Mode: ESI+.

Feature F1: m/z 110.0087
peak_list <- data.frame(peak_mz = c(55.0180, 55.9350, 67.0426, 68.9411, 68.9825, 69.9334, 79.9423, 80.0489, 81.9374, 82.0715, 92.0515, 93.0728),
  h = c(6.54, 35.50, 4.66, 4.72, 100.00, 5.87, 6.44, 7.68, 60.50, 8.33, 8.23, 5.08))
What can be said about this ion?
Reads as inorganic or metal-containing ion. (p = 0.80).

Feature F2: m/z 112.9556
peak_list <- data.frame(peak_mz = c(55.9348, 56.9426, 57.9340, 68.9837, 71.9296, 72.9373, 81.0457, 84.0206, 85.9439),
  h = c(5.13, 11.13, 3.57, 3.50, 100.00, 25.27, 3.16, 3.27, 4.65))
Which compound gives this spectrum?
Reads as inorganic or metal-containing ion. (p = 0.80).

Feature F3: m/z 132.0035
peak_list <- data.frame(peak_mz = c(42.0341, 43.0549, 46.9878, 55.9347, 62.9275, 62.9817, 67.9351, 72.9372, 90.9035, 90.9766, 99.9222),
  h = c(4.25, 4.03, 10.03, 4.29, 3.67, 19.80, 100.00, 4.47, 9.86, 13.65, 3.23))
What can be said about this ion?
Reads as inorganic or metal-containing ion. (p = 0.80).

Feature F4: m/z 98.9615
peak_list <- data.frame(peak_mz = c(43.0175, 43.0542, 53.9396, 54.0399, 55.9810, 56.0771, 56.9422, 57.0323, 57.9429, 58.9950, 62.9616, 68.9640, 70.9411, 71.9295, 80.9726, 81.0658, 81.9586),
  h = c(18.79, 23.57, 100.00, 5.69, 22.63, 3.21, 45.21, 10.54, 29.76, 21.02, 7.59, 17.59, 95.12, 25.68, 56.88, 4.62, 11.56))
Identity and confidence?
Reads as inorganic or metal-containing ion. (p = 0.80).

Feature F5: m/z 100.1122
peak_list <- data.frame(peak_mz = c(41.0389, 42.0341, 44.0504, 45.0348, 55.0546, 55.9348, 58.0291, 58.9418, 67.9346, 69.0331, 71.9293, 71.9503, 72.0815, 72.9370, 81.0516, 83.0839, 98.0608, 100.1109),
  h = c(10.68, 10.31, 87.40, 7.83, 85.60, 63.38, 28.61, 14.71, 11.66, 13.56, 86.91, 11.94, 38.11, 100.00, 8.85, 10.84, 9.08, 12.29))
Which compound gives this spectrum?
C6H14N+; most likely C6H13N as [M+H]+. No structure assigned. Much of the strong signal is not assigned to this ion.

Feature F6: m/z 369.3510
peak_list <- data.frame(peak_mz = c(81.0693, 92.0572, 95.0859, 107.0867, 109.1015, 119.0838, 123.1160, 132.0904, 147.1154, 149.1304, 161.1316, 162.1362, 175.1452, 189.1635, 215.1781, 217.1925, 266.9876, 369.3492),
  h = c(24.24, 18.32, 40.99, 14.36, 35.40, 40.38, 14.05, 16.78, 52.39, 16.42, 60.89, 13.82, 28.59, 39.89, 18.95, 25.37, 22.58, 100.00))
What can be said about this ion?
Tentatively Cholesterol, CC(C)CCCC(C)C1CCC2C3CC=C4CC(O)CCC4(C)C3CCC12C or a related isomer (C27H46O, [M+H-H2O]+).

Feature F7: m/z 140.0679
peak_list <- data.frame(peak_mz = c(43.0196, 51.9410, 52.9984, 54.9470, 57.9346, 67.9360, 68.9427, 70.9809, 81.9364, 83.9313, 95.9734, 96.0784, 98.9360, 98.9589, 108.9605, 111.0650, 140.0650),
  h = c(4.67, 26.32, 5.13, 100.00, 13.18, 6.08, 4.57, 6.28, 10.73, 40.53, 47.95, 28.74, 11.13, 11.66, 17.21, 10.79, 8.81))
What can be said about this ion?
Best ion formula, uncertain: C5H11NNaO2+. This spectrum alone may not be enough to confirm it. Much of the strong signal is not assigned to this ion.

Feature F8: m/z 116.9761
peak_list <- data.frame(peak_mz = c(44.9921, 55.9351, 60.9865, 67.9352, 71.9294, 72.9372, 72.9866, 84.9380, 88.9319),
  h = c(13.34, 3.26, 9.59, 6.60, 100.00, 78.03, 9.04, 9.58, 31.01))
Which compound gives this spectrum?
Reads as inorganic or metal-containing ion. (p = 0.80).

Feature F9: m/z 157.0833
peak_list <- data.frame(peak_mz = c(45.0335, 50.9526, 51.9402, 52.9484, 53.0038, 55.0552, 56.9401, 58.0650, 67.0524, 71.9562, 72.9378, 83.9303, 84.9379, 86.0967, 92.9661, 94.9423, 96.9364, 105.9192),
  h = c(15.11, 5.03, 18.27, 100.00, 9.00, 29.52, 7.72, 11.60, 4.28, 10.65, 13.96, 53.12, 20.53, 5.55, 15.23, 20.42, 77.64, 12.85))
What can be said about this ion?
Reads as inorganic or metal-containing ion. (p = 0.80).

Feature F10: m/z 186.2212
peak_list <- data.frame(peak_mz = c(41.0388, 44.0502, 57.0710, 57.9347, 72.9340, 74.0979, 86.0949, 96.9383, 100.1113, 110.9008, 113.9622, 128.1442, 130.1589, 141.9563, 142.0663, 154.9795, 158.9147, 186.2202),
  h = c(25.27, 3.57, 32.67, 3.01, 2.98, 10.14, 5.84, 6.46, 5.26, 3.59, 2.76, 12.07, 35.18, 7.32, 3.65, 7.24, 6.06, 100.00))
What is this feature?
Best ion formula, uncertain: C12H28N+. This spectrum alone may not be enough to confirm it.

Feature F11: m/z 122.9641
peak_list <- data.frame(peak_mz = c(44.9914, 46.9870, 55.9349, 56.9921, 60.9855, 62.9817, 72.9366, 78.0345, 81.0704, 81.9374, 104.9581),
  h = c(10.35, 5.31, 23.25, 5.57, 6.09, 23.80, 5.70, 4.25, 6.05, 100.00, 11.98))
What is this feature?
Reads as inorganic or metal-containing ion. (p = 0.80).

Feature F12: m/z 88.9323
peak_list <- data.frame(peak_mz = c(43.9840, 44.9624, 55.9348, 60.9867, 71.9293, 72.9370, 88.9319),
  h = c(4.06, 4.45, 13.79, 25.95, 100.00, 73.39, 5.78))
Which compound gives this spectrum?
Reads as inorganic or metal-containing ion. (p = 0.80).

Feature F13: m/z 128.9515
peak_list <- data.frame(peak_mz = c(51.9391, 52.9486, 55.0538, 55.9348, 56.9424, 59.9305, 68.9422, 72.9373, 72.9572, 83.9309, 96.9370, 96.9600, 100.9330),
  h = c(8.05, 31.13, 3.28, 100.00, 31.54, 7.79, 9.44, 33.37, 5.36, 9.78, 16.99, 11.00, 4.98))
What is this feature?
Reads as inorganic or metal-containing ion. (p = 0.80).

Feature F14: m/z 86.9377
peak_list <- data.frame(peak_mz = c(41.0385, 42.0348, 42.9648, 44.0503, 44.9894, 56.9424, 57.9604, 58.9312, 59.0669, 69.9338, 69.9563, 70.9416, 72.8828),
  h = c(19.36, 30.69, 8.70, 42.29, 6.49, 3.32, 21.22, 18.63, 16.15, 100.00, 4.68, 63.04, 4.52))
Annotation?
No annotation.

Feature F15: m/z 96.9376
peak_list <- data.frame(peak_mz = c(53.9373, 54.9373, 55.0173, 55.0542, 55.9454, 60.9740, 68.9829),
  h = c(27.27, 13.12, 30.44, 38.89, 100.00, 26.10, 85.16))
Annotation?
Reads as inorganic or metal-containing ion. (p = 0.80).

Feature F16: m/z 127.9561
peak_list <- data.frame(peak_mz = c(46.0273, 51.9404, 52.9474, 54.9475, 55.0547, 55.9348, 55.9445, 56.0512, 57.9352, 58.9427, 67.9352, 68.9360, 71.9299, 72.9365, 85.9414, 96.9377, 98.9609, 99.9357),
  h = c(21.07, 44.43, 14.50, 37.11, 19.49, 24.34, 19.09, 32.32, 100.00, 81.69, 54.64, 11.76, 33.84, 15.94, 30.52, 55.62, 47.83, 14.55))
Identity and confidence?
Reads as inorganic or metal-containing ion. (p = 0.80).

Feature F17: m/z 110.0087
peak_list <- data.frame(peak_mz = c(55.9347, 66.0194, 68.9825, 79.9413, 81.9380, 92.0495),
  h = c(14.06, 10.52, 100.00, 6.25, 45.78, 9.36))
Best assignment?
Reads as inorganic or metal-containing ion. (p = 0.80).

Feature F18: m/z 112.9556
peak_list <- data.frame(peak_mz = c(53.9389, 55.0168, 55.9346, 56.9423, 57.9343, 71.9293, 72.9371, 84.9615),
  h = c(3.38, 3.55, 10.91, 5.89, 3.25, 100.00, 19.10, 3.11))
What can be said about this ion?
Reads as inorganic or metal-containing ion. (p = 0.80).

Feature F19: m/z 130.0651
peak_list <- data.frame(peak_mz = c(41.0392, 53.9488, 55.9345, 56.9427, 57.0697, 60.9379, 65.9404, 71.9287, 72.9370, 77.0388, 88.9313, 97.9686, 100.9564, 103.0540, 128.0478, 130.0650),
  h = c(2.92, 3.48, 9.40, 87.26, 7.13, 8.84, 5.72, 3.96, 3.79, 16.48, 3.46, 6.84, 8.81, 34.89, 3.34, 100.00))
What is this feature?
Best ion formula, uncertain: C9H8N+. This spectrum alone may not be enough to confirm it.

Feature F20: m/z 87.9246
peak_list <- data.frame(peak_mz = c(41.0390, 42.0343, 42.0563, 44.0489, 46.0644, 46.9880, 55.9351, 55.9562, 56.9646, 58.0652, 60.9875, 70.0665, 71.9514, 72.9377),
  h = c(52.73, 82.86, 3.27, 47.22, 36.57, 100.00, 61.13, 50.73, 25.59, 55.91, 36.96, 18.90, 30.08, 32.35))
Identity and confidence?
No confident match or formula.

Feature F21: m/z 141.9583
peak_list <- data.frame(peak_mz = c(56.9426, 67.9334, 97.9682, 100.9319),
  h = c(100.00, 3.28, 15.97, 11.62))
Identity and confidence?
Reads as inorganic or metal-containing ion. (p = 0.80).

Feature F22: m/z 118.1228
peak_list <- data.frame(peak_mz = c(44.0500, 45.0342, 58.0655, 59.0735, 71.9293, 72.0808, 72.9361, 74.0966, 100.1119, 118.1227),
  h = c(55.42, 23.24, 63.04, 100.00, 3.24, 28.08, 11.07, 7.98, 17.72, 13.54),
  label = c("C2H6N+ (loss of C4H10O)", "C2H5O+ (loss of C4H11N)", "C3H8N+ (loss of C3H8O)", NA, NA, "C4H10N+ (loss of C2H6O)", NA, "C4H12N+ (loss of C2H4O)", "C6H14N+ (loss of H2O)", "C6H16NO+ precursor"))
Annotation?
Likely N,N-Diethylethanolamine, CCN(CC)CCO (C6H15NO, [M+H]+). (p = 0.80).
Possible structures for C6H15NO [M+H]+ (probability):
- N,N-Diethylethanolamine, CCN(CC)CCO 0.80
- none of these 0.20

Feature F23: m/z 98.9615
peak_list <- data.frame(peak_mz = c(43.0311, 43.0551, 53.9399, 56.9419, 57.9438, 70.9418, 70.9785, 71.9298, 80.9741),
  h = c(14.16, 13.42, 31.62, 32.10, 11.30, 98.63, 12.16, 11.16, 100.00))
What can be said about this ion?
Reads as inorganic or metal-containing ion. (p = 0.80).

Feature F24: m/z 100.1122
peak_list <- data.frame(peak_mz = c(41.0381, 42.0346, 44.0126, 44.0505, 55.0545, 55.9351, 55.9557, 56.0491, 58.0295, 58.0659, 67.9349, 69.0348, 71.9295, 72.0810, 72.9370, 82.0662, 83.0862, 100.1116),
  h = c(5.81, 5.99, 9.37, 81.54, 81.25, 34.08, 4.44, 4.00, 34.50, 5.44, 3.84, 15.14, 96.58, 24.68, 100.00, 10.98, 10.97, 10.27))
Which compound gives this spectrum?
C6H14N+; most likely C6H13N as [M+H]+. No structure assigned. Much of the strong signal is not assigned to this ion.

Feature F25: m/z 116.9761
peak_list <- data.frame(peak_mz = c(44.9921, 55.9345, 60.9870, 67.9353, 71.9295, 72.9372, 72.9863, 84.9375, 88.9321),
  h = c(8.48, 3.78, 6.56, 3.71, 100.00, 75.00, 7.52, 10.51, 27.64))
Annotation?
Reads as inorganic or metal-containing ion. (p = 0.80).

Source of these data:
Sample origin: Homo sapiens
Mass spectrometer: 6545 Q-TOF LC/MS
Dataset: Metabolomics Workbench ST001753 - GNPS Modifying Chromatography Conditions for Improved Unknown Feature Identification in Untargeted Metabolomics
Tags: GNPS
